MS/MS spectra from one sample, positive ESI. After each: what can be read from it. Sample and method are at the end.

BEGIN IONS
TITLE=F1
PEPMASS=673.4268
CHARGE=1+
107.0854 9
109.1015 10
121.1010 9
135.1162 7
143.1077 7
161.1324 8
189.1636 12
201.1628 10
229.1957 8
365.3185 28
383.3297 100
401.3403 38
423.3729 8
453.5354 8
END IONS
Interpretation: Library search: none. Ranked ion formulas (unconfirmed): C37H62NaO9+ 0.20; C34H61N2O11+ 0.10. Small ions: 161.1324 C12H17+, 135.1162 C10H15+, 121.1010 C9H13+, 109.1015 C8H13+, 107.0854 C8H11+. It comes off at 297 s.

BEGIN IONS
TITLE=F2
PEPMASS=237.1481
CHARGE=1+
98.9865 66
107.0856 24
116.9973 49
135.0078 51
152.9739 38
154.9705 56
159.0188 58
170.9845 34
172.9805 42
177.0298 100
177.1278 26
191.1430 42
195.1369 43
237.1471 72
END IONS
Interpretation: Ion formula probably C14H21O3+. Much of the strong signal is not assigned to this ion. It comes off at 298 s.

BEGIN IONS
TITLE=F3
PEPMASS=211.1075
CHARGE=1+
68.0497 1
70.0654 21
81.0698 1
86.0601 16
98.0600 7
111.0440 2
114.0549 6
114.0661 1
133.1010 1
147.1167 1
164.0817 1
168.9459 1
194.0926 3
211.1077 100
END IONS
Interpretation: [M+H]+ of C10H14N2O3; a weak lead is Cyclic-Pro-hyp, O=C1C2CC(O)CN2C(=O)C2CCCN12 or something close to it. It comes off at 298 s.
Ranked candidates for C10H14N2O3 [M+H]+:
61% Cyclic-Pro-hyp, O=C1C2CC(O)CN2C(=O)C2CCCN12
39% none of these
Peaks:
m/z 70.0654 C4H8N+
m/z 86.0601 C4H8NO+
m/z 98.0600 C5H8NO+
m/z 111.0440 C6H7O2+
m/z 114.0549 C5H8NO2+ loss of C5H7NO
m/z 211.1077 C10H15N2O3+ (precursor)

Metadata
Sample origin: Homo sapiens
Mass spectrometer: Q Exactive
Method: C18 RP-UHPLC, positive mode, Q Exactive
Material: urine
Dataset: IIN - Seed Urine Data
